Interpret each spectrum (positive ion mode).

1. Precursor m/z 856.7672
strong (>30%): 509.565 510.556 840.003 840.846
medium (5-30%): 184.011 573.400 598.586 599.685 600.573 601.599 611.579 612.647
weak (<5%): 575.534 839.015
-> Best ion formula, uncertain: C55H102NO5+. This scan alone may not settle the call. Eluted at 71.1 min.

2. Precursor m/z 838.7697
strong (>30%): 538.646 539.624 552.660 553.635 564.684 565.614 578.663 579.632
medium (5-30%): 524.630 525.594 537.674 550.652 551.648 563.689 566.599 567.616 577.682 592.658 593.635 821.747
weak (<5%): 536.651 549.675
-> Best ion formula, uncertain: C52H102NO6+. What was isolated is the M+2 isotope of that ion. Eluted at 70.9 min.

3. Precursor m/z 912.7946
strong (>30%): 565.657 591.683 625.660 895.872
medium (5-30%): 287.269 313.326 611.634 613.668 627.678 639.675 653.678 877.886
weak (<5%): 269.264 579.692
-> Best ion formula, uncertain: C58H106NO6+. This scan alone may not settle the call. Eluted at 71.0 min.

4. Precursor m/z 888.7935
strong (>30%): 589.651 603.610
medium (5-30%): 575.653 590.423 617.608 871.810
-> The ion is C56H106NO6+. Class: Glycerolipids. This scan alone may not settle the call. (p = 0.97). Eluted at 70.9 min.

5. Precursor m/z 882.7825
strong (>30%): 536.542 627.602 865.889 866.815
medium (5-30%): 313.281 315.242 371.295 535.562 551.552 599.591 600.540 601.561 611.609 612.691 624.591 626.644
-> Best ion formula, uncertain: C57H104NO5+. This scan alone may not settle the call. Eluted at 71.1 min.

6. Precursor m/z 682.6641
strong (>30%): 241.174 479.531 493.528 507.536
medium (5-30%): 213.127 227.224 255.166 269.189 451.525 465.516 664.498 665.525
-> Likely inorganic or metal-containing ion. (p = 0.65). Eluted at 70.9 min.

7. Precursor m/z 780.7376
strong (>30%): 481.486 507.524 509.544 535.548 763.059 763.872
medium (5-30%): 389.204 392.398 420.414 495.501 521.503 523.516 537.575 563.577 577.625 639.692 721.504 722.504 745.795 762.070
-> Best ion formula, uncertain: C49H98NO5+. Eluted at 71.1 min.

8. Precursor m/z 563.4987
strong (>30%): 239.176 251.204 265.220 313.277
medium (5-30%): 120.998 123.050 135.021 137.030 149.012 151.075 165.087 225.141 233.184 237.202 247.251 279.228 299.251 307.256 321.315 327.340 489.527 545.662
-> The ion is C36H67O4+. This scan alone may not settle the call. Eluted at 71.0 min.

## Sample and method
Source: Homo sapiens
Acquired on: LTQ Orbitrap Velos
Material: Calu-3 2B4 cells
Treatment: mock infection
Method: lipidomics, positive mode
Time: 7 hours
Study: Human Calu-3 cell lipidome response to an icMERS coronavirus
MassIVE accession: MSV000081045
